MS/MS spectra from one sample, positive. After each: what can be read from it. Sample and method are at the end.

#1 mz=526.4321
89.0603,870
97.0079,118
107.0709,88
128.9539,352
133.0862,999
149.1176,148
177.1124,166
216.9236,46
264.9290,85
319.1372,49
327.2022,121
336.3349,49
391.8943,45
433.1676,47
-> Best ion formula, uncertain: C27H60NO8+. The call may need more than this one scan. Elutes at 14.6 min. Collision energy 27.5.
Peaks: 327.2022 C14H31O8+ | 149.1176 C7H17O3+ | 107.0709 C4H11O3+
Candidates for C27H56O8 [M+NH4]+, with the chance of each: CCCCCCCCCCCCCOCCOCCOCCOCCOCCOCCOCCO: 0.28 | CC(C)CCCCCCCCCCOCCOCCOCCOCCOCCOCCOCCO: 0.03 | other: 0.69

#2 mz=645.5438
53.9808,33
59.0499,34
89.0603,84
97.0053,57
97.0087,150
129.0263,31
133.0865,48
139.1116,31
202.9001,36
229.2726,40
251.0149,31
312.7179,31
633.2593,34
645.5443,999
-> Small ions: 133.0865 C6H13O3+, 89.0603 C4H9O2+. Often a marker: 133.0865 (polyethylene glycol unit), 89.0603 (polyethylene glycol unit); isomers are possible. Formula: undetermined. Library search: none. Elutes at 15.1 min. Collision energy 27.5.

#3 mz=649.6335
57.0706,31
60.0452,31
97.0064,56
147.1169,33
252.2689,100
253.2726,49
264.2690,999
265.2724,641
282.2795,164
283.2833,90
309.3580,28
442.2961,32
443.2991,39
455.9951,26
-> Tentatively the lipid Cer 42:2;O2 (C42H81NO3, [M+H]+). The selected precursor is its M+1 isotope peak. Elutes at 15.3 min. Collision energy 27.5.

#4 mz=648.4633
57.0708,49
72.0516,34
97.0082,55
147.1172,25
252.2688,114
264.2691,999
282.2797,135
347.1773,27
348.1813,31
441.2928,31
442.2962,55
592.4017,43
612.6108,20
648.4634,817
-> The ion is C42H64O3P+. The selected precursor is its M+1 isotope peak. The spectrum may be mixed. Elutes at 15.4 min. Collision energy 27.5.

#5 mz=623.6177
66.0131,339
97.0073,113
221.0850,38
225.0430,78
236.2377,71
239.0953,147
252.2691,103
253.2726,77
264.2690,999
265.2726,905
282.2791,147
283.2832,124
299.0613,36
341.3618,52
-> The ion is C40H80NO3+. The selected precursor is its M+1 isotope peak. Elutes at 15.8 min. Collision energy 27.5.

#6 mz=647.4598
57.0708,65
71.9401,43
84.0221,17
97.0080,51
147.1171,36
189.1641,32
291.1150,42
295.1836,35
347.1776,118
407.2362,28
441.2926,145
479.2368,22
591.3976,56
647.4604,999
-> Tentatively Irgafos 168, CC(C)(C)c1ccc(OP(Oc2ccc(C(C)(C)C)cc2C(C)(C)C)Oc2ccc(C(C)(C)C)cc2C(C)(C)C)c(C(C)(C)C)c1 or a related isomer (C42H63O3P, [M+H]+). Likely class: Benzene and substituted derivatives. Elutes at 16.6 min. Collision energy 27.5.
Peaks: 647.4604 C42H64O3P+ precursor | 591.3976 C38H56O3P+ loss of C4H8 | 347.1776 C20H28O3P+ | 291.1150 C16H20O3P+ | 189.1641 C14H21+ | 147.1171 C11H15+ | 57.0708 C4H9+
Candidates for C42H63O3P [M+H]+, with the chance of each: Irgafos 168, CC(C)(C)c1ccc(OP(Oc2ccc(C(C)(C)C)cc2C(C)(C)C)Oc2ccc(C(C)(C)C)cc2C(C)(C)C)c(C(C)(C)C)c1: 0.26 | tris(3,5-ditert-butylphenyl) phosphite, CC(C)(C)c1cc(OP(Oc2cc(C(C)(C)C)cc(C(C)(C)C)c2)Oc2cc(C(C)(C)C)cc(C(C)(C)C)c2)cc(C(C)(C)C)c1: 0.04 | other: 0.70

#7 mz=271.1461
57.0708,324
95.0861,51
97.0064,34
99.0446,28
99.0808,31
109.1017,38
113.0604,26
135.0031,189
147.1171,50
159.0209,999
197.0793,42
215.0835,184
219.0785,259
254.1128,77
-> Small ions: 95.0861 C7H11+. Formula: undetermined. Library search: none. The spectrum may be mixed. Elutes at 20.1 min. Collision energy 27.5.

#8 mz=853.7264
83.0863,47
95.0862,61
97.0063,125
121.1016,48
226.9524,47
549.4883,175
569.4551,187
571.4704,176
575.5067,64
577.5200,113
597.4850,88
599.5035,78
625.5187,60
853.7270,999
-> Best ion formula, uncertain: C53H98NaO6+. Elutes at 20.6 min. Collision energy 27.5.
Peaks: 853.7270 C53H98NaO6+ precursor | 625.5187 C39H70NaO4+ | 577.5200 C37H69O4+ | 571.4704 C35H64NaO4+ | 569.4551 C35H62NaO4+ | 121.1016 C9H13+ | 95.0862 C7H11+ | 83.0863 C6H11+

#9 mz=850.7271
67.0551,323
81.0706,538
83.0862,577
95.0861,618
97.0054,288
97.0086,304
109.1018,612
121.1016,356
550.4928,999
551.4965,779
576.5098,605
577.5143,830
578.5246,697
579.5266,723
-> Small ions: 121.1016 C9H13+, 109.1018 C8H13+, 95.0861 C7H11+. Formula: undetermined. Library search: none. Elutes at 20.7 min. Collision energy 27.5.

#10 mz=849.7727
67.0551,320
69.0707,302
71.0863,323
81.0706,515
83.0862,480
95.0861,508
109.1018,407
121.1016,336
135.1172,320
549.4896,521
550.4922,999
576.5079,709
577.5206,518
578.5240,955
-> The ion is C53H102NO6+. Likely class: Glycerolipids. The selected precursor is its M+1 isotope peak. Elutes at 20.8 min. Collision energy 27.5.

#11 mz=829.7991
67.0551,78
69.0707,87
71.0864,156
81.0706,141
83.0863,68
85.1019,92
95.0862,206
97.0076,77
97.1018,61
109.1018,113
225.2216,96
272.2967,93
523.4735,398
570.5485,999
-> Small ions: 109.1018 C8H13+, 97.1018 C7H13+, 95.0862 C7H11+. Formula: undetermined. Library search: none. Elutes at 22.6 min. Collision energy 27.5.

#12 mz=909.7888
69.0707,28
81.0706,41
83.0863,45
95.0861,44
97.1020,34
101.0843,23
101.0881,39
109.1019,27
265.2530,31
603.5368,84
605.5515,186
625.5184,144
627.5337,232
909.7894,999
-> Ion C57H106NaO6+, likely [M+Na]+ of C57H106O6; structure open. Likely class: Glycerolipids. Elutes at 22.7 min. Collision energy 27.5.
Peaks: 909.7894 C57H106NaO6+ precursor | 627.5337 C39H72NaO4+ | 625.5184 C39H70NaO4+ | 605.5515 C39H73O4+ | 603.5368 C39H71O4+ | 265.2530 C18H33O+ | 109.1019 C8H13+ | 97.1020 C7H13+ | 95.0861 C7H11+ | 83.0863 C6H11+ | 81.0706 C6H9+ | 69.0707 C5H9+

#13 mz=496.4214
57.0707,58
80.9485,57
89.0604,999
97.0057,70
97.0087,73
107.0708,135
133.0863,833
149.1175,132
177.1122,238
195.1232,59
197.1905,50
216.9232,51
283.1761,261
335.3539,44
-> Ion C26H58NO7+, likely [M+NH4]+ of C26H54O7; structure open. Elutes at 29.3 min. Collision energy 27.5.
Peaks: 283.1761 C12H27O7+ | 197.1905 C13H25O+ | 195.1232 C8H19O5+ | 149.1175 C7H17O3+ | 107.0708 C4H11O3+ | 57.0707 C4H9+
Candidates for C26H54O7 [M+NH4]+, with the chance of each: 3,6,9,12,15,18-Hexaoxadotriacontan-1-ol, CCCCCCCCCCCCCCOCCOCCOCCOCCOCCOCCO: 0.30 | CCCCCCCCCCCCC(C)OCCOCCOCCOCCOCCOCCO (in silico): 0.07 | other: 0.63

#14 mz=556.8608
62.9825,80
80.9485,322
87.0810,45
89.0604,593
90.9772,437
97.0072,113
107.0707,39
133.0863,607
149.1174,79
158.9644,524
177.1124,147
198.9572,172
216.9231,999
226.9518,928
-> Likely inorganic or metal-containing ion. Elutes at 29.8 min. Collision energy 27.5.

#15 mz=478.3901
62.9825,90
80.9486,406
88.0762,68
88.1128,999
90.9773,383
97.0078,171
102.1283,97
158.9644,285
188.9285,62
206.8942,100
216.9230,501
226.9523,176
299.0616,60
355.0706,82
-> Small ions: 102.1283 C6H16N+, 88.1128 C5H14N+, 88.0762 C4H10NO+. Formula: undetermined. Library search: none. The spectrum may be mixed. Elutes at 30.1 min. Collision energy 27.5.

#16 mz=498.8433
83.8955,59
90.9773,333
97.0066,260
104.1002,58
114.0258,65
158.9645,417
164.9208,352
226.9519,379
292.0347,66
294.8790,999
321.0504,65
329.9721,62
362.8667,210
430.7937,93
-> Likely inorganic or metal-containing ion. The spectrum may be mixed. Elutes at 34.8 min. Collision energy 27.5.

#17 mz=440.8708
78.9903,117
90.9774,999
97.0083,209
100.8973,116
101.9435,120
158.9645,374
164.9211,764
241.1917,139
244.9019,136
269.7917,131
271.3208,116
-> Likely inorganic or metal-containing ion. Elutes at 34.8 min. Collision energy 27.5.

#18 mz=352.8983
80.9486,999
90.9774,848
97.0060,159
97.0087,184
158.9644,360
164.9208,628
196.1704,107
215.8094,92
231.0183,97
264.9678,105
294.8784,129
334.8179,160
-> Likely inorganic or metal-containing ion. The spectrum may be mixed. Elutes at 35.0 min. Collision energy 27.5.

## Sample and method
Source: Homo sapiens
Acquired on: Thermo Q Exactive Orbitrap
Study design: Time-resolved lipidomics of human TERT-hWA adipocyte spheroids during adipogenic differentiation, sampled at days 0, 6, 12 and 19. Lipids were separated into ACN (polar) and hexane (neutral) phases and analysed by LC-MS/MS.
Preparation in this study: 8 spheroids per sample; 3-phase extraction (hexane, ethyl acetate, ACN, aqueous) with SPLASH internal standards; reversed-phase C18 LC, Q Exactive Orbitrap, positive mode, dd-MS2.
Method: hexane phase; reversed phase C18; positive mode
Extract: hexane phase
Treatment: adipogenic differentiation cocktail
Strain: TERT-hWA
Time: day 0
Material: Adipocyte spheroids
Title: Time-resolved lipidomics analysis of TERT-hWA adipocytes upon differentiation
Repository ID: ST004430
